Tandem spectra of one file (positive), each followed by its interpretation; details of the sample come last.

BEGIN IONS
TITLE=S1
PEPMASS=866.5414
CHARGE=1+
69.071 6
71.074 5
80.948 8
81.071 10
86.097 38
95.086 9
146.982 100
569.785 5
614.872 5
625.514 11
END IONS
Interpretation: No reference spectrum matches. No confident formula. Small ions: 95.086 C7H11+, 86.097 C5H12N+, 81.071 C6H9+. Retention 5.2 min.

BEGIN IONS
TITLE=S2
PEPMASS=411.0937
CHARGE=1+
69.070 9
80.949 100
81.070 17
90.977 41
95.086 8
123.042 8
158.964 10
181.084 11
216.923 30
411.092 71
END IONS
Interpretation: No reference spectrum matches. No confident formula. Small ions: 95.086 C7H11+, 81.070 C6H9+, 69.070 C5H9+. Retention 5.2 min.

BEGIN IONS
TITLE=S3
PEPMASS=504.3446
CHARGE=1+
64.978 7
80.949 33
82.945 26
86.097 82 C5H12N+
95.086 7 C7H11+
125.000 23 C2H6O4P+
163.015 34 C5H8O4P+
417.138 7
445.272 8 C23H42O6P+ loss of C3H9N
504.345 100 C26H51NO6P+ (precursor)
END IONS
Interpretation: Ion formula probably C26H51NO6P+. Likely class: Glycerophospholipids. A better scan would help confirm this. Retention 5.3 min.

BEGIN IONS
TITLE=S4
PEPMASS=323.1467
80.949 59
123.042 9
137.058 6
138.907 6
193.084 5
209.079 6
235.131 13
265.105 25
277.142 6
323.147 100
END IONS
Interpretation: C15H24NaO6+; most likely C15H24O6 as [M+Na]+. No structure assigned. Retention 5.3 min.

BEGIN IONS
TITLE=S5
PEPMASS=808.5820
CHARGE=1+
67.055 5 C5H7+
69.071 8 C5H9+
81.071 7 C6H9+
83.086 5 C6H11+
86.097 43 C5H12N+
95.086 8 C7H11+
97.102 5 C7H13+
109.102 5 C8H13+
146.982 100 C2H5NaO4P+
625.518 12
END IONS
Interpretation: C44H84NNaO8P+; most likely C44H84NO8P as [M+Na]+. No structure assigned. Likely class: Glycerophospholipids. Retention 5.3 min.

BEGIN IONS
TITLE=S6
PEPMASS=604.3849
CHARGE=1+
80.948 39
87.045 41 C4H7O2+
90.977 6
121.065 15 C8H9O+
163.076 11 C10H11O2+
177.127 100 C12H17O+ (*Cc1cc(C)c(O)c(C(C)(C)C)c1)
207.102 62 C12H15O3+
216.923 15
263.164 68 C16H23O3+ (*CCOC(=O)CCc1cc(C)c(O)c(C(C)(C)C)c1)
263.191 5
END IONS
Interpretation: [M+NH4]+ of C34H50O8, probably Cc1cc(CCC(=O)OCCOCCOCCOC(=O)CCc2cc(C)c(O)c(C(C)(C)C)c2)cc(C(C)(C)C)c1O. Likely class: Benzene and substituted derivatives. Retention 5.3 min.
Possible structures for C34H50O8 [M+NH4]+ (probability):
  Cc1cc(CCC(=O)OCCOCCOCCOC(=O)CCc2cc(C)c(O)c(C(C)(C)C)c2)cc(C(C)(C)C)c1O: 82%
  something else: 18%

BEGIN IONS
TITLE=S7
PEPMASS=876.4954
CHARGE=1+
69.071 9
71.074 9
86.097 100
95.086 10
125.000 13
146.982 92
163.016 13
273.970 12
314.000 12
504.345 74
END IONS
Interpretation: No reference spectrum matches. No confident formula. Small ions: 95.086 C7H11+, 86.097 C5H12N+. Retention 5.4 min.

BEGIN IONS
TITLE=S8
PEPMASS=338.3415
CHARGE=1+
57.071 38 C4H9+
69.071 53 C5H9+
81.071 31 C6H9+
83.086 59 C6H11+
95.086 36 C7H11+
97.102 61 C7H13+
135.117 30 C10H15+
303.305 32 C22H39+ loss of H2O + NH3
321.315 37 C22H41O+ loss of NH3
338.342 100 C22H44NO+ (precursor)
END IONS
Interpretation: C22H44NO+; most likely C22H43NO as [M+H]+. No structure assigned. Likely class: Fatty Acyls. Retention 5.4 min.

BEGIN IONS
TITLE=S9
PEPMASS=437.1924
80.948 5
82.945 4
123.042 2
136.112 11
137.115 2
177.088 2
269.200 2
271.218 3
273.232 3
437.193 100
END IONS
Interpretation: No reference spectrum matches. No confident formula. Small ions: 136.112 C9H14N+. Retention 5.4 min.

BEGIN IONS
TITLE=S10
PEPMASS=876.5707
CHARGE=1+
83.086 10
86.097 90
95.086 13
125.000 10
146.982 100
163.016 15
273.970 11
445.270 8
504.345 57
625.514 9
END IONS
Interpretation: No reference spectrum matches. No confident formula. Small ions: 95.086 C7H11+, 86.097 C5H12N+, 83.086 C6H11+. Retention 5.5 min.

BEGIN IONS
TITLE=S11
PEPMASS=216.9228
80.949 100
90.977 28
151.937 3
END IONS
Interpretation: Likely salt cluster ion: C2H2O4ClNa4+. Retention 5.5 min.

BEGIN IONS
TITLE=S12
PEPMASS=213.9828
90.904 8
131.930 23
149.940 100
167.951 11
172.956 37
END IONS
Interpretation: Reads as inorganic or metal-containing ion. Retention 5.5 min.

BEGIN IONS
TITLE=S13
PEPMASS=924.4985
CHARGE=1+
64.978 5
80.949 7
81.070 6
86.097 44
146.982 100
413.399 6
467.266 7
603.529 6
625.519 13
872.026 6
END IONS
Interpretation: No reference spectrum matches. No confident formula. Small ions: 86.097 C5H12N+, 81.070 C6H9+. Retention 5.5 min.

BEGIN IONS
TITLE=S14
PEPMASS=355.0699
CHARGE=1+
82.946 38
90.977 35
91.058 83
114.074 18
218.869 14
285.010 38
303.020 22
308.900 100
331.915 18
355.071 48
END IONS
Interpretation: Reads as siloxane background ion. A better scan would help confirm this. Retention 5.6 min.

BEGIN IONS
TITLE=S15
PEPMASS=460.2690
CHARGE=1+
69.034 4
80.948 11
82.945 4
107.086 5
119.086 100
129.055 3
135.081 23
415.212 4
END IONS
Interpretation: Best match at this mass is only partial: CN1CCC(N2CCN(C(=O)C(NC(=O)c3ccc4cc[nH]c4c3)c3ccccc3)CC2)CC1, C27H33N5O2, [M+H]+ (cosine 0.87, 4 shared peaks). Candidate ion formulas, none certain: C26H38NO6+, score 0.60. Assuming C26H38NO6+: fragment formulas: 135.081 C9H11O+, 119.086 C9H11+, 107.086 C8H11+. Retention 5.6 min.

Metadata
Mass spectrometer: Q Exactive
Preparation in this study: Fecal extracts and synthetic bile acid standards analysed by LC-MS/MS on a Q Exactive; some samples spiked with standards at 0.3 uM.
Run type: standard
Material: phenylalanine-conjugated bile acid standard
Dataset: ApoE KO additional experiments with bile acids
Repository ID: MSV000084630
